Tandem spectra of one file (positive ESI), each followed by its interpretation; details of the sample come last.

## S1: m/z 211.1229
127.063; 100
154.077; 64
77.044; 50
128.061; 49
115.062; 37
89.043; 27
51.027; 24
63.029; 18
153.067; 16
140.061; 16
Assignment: Ion formula probably C14H15N2+. A better scan would help confirm this. Much of the strong signal is not assigned to this ion. tR 1.3 min.

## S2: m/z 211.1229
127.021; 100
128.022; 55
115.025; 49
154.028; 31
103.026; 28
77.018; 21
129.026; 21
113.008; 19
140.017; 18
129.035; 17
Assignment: Ion formula probably C14H15N2+. A better scan would help confirm this. Much of the strong signal is not assigned to this ion. tR 1.3 min.

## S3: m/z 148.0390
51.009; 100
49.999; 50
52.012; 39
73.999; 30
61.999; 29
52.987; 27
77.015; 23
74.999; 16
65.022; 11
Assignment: Ion formula C8H6NO2+; adduct and structure open. A better scan would help confirm this. Much of the strong signal is not assigned to this ion. tR 1.3 min.

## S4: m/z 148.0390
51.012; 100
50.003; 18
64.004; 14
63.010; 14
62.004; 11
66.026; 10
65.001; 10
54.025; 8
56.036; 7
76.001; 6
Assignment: Ion formula C8H6NO2+; adduct and structure open. A better scan would help confirm this. Much of the strong signal is not assigned to this ion. tR 1.3 min.

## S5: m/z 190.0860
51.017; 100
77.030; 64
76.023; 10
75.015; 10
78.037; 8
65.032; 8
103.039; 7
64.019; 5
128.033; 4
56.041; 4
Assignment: Ion formula C11H12NO2+; adduct and structure open. A better scan would help confirm this. Much of the strong signal is not assigned to this ion. tR 1.4 min.

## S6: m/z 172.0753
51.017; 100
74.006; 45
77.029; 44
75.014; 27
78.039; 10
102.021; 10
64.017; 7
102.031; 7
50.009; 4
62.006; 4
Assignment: Ion formula C11H10NO+; adduct and structure open. A better scan would help confirm this. Much of the strong signal is not assigned to this ion. tR 1.4 min.

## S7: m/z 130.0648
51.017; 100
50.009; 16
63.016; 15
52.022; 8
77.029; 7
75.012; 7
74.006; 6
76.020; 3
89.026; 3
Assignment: Ion formula probably C9H8N+. Much of the strong signal is not assigned to this ion. tR 1.4 min.

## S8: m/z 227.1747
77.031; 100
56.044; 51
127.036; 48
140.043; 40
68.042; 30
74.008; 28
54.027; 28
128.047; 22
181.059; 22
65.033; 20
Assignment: Ion formula probably C12H23N2O2+. A better scan would help confirm this. Much of the strong signal is not assigned to this ion. tR 1.4 min.

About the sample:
Source: Antarctic bacteria
Acquired on: Agilent QTOF
Medium: M2
Project: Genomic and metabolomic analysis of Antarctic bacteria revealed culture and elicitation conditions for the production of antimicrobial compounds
Tags: Metabolome, Antarctic, Bacteria
